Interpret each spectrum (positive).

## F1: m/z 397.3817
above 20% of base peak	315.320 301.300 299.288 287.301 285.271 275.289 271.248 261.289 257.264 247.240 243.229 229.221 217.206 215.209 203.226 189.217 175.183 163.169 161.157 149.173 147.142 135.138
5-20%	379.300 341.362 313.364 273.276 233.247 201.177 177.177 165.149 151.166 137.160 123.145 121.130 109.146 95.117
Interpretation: Ion formula probably C29H49+. A better scan would help confirm this. Some main peaks are unassigned, so the spectrum may be mixed. Observed at 1746 s.

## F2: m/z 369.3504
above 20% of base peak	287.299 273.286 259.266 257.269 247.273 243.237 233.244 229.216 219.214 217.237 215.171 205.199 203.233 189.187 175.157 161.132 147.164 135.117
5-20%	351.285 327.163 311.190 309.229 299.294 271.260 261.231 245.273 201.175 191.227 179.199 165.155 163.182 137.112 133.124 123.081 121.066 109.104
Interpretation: Ion formula probably C27H45+. A better scan would help confirm this. Some main peaks are unassigned, so the spectrum may be mixed. Observed at 1751 s.

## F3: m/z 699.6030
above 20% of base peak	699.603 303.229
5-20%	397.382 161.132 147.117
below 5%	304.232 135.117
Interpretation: Likely SE 29:1/18:2, CCCCCC=CCC=CCCCCCCCC(=O)OC1CCC2(C)C(=CCC3C2CCC2(C)C(C(C)CCC(CC)C(C)C)CCC32)C1 or a close isomer (C47H80O2, [M+Na]+). Class: Steroids and steroid derivatives. Estimated probability 0.79. Observed at 1752 s.
Assigned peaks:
  135.117: C10H15+
  147.117: C11H15+
  161.132: C12H17+
  303.229: C18H32NaO2+
  397.382: C29H49+
  699.603: precursor
Candidates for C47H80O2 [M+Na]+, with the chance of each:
  SE 29:1/18:2, CCCCCC=CCC=CCCCCCCCC(=O)OC1CCC2(C)C(=CCC3C2CCC2(C)C(C(C)CCC(CC)C(C)C)CCC32)C1: 79%
  something else: 21%

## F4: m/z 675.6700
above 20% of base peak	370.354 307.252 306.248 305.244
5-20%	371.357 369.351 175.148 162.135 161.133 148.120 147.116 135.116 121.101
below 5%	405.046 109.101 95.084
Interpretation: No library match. No confident formula. Small ions: 161.133 C12H17+, 147.116 C11H15+, 135.116 C10H15+, 121.101 C9H13+. Observed at 1758 s.

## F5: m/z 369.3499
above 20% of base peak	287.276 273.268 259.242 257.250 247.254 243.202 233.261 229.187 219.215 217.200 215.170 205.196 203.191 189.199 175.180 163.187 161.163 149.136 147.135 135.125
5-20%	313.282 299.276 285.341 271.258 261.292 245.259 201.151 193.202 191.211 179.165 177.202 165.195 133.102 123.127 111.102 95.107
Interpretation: Ion formula probably C27H45+. A better scan would help confirm this. Some main peaks are unassigned, so the spectrum may be mixed. Observed at 1760 s.

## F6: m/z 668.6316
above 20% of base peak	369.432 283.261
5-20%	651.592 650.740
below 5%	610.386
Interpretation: Ion formula C45H82NO2+; adduct and structure open. A better scan would help confirm this. Observed at 1760 s.

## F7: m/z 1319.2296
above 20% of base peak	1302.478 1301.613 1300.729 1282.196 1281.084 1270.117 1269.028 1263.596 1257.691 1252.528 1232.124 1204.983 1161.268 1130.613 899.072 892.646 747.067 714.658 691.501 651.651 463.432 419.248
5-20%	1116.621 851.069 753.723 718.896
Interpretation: Ion formula probably C90H160NO4+. This ion alone may not settle the call. Observed at 1763 s.

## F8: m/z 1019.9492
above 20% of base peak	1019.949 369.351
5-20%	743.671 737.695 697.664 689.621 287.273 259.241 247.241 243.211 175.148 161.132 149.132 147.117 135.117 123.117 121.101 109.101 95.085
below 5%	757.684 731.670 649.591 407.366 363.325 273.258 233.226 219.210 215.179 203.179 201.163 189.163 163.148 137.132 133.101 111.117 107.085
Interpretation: Ion C72H123O2+, likely [M+H]+ of C72H122O2; structure open. A better scan would help confirm this. Estimated probability 0.71. Observed at 1763 s.
Assigned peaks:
  95.085: C7H11+
  107.085: C8H11+
  109.101: C8H13+
  111.117: C8H15+
  121.101: C9H13+
  123.117: C9H15+
  133.101: C10H13+
  135.117: C10H15+
  137.132: C10H17+
  147.117: C11H15+
  149.132: C11H17+
  161.132: C12H17+
  163.148: C12H19+
  175.148: C13H19+
  189.163: C14H21+
  201.163: C15H21+
  203.179: C15H23+
  215.179: C16H23+
  219.210: C16H27+
  233.226: C17H29+
  243.211: C18H27+
  247.241: C18H31+
  259.241: C19H31+
  273.258: C20H33+
  287.273: C21H35+
  363.325: C24H43O2+
  369.351: C27H45+
  407.366: C30H47+
  649.591: C45H77O2+
  689.621: C48H81O2+
  697.664: C51H85+
  731.670: C51H87O2+
  737.695: C54H89+
  743.671: C52H87O2+
  757.684: C53H89O2+
  1019.949: precursor
Candidates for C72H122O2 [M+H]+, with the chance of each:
  CC(C)CCCC(C)C1CCC2C3CC=C4CC(CCCCCCCCC=CCCCCCCCC(=O)OC5CCC6(C)C(=CCC7C6CCC6(C)C(C(C)CCCC(C)C)CCC76)C5)CCC4(C)C3CCC12C: 25%
  something else: 75%

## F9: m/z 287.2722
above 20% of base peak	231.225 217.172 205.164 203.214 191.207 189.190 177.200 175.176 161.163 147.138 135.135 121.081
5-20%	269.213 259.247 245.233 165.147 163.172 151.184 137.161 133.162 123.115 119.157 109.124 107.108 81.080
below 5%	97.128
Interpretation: Ion formula C21H35+; adduct and structure open. A better scan would help confirm this. Some main peaks are unassigned, so the spectrum may be mixed. Observed at 1766 s.

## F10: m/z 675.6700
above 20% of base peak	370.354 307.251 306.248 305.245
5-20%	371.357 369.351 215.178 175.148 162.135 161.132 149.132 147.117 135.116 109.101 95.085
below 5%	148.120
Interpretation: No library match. No confident formula. Small ions: 161.132 C12H17+, 149.132 C11H17+, 147.117 C11H15+, 135.116 C10H15+, 109.101 C8H13+, 95.085 C7H11+. Observed at 1767 s.

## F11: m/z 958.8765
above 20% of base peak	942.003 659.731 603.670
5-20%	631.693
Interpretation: Ion formula probably C61H116NO6+. Estimated probability 0.85. Observed at 1768 s.

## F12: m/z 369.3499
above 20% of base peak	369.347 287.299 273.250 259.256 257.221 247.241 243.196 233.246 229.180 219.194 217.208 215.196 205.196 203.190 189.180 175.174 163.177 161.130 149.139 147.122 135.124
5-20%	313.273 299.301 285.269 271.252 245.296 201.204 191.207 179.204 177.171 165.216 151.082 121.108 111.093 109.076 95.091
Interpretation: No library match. No confident formula. Small ions: 149.139 C5H17N4O+, 109.076 C6H9N2+. Observed at 1769 s.

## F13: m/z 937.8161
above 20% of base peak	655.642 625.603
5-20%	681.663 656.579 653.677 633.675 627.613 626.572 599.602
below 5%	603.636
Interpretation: Ion formula C59H110NaO6+; adduct and structure open. A better scan would help confirm this. Observed at 1771 s.

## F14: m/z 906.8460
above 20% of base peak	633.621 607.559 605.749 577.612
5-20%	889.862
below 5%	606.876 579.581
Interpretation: Ion formula C57H112NO6+; adduct and structure open. Observed at 1772 s.

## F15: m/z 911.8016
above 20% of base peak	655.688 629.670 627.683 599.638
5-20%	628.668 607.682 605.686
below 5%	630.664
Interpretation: Ion formula C57H108NaO6+; adduct and structure open. A better scan would help confirm this. Observed at 1774 s.

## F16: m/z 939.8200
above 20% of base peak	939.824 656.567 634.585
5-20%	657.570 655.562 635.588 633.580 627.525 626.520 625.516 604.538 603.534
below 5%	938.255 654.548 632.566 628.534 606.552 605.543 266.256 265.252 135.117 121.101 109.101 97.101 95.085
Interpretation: Ion formula probably C57H111O9+. Observed at 1775 s.

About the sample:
Species: Homo sapiens
Mass spectrometer: LTQ Velos ETD
Material: blood plasma
Method: LC-MS/MS lipidomics, positive mode
Title: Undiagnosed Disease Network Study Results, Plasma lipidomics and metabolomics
